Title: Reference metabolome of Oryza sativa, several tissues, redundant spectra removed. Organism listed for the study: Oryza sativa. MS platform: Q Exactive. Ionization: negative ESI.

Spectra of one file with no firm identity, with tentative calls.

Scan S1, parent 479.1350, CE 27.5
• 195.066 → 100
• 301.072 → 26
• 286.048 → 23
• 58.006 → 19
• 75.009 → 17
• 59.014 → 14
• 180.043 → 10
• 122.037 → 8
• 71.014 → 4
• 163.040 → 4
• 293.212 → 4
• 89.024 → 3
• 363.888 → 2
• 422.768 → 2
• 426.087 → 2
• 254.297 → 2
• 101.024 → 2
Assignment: Ranked ion formulas (unconfirmed): C26H23O9- (83% of fragment height). The first would be C26H24O9 as [M-H]-. Assuming C26H23O9-: fragment formulas: 301.072 C16H13O6-, 195.066 C10H11O4-, 75.009 C2H3O3-, 71.014 C3H3O2-, 59.014 C2H3O2-.

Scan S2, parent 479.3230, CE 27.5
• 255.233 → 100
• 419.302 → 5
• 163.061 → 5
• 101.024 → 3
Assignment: Ranked ion formulas (unconfirmed): C24H47O9- (94% of fragment height); C25H43N4O5- (94% of fragment height). Assuming C24H47O9-: fragments: 419.302 C22H43O7-, 255.233 C16H31O2-, 163.061 C6H11O5-.

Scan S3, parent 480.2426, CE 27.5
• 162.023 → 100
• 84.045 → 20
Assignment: C25H38NO6S-; most likely C25H39NO6S as [M-H]-. No structure assigned.
Assigned peaks: 162.023 = C5H8NO3S-; 84.045 = C4H6NO-

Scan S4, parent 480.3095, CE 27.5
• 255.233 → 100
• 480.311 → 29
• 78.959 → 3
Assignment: C23H47NO7P-; most likely C23H48NO7P as [M-H]-. No structure assigned. Class: Glycerophospholipids.
Ranked candidates for C23H48NO7P [M-H]-: CCCCCCCCCCCCCCCC(=O)OCC(O)COP(=O)(O)OCCN(C)C, p=0.30; none of these, p=0.70
Assigned peaks: 480.311 = C23H47NO7P- precursor; 255.233 = C16H31O2-

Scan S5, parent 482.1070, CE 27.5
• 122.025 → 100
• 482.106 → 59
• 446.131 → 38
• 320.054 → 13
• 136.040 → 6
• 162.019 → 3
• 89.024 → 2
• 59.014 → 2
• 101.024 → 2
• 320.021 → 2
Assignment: Neutral losses: HCl to 446.131, C6H10O5 to 320.054. Ranked ion formulas (unconfirmed): C18H25ClNO12- (95% of fragment height).

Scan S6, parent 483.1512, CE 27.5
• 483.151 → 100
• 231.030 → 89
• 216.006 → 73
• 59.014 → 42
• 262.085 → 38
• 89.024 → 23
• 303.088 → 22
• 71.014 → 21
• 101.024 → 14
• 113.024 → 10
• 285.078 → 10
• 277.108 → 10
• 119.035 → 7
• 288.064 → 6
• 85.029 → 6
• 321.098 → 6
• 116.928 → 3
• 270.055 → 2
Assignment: C22H27O12-; most likely C22H28O12 as [M-H]-. No structure assigned.
Assigned peaks: 483.151 = C22H27O12- precursor; 321.098 = C16H17O7-; 303.088 = C16H15O6-; 285.078 = C16H13O5-; 277.108 = C15H17O5-; 262.085 = C14H14O5-•; 231.030 = C12H7O5-; 119.035 = C4H7O4-; 113.024 = C5H5O3-; 101.024 = C4H5O3-; 89.024 = C3H5O3-; 85.029 = C4H5O2-; 71.014 = C3H3O2-; 59.014 = C2H3O2-

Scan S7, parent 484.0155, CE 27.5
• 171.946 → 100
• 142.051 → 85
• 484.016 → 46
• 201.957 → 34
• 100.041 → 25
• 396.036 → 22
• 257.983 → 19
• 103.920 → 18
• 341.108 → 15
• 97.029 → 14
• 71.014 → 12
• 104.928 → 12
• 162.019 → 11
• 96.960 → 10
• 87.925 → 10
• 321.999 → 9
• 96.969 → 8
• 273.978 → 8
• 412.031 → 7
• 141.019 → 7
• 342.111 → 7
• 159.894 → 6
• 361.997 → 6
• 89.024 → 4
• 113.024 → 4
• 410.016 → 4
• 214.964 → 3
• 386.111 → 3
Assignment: By mass alone: 142.051 C6H8NO3-, 100.041 C4H6NO2-, 71.014 C3H3O2-.

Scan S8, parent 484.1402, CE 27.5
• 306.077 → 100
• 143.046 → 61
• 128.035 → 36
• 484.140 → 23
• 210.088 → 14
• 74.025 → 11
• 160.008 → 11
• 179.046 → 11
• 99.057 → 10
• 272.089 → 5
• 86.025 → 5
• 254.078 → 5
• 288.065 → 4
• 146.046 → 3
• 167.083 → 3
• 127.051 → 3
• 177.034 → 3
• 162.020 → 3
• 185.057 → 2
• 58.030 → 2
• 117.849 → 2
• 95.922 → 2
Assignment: By mass alone: 143.046 C5H7N2O3-, 128.035 C5H6NO3-, 99.057 C4H7N2O-, 74.025 C2H4NO2-.
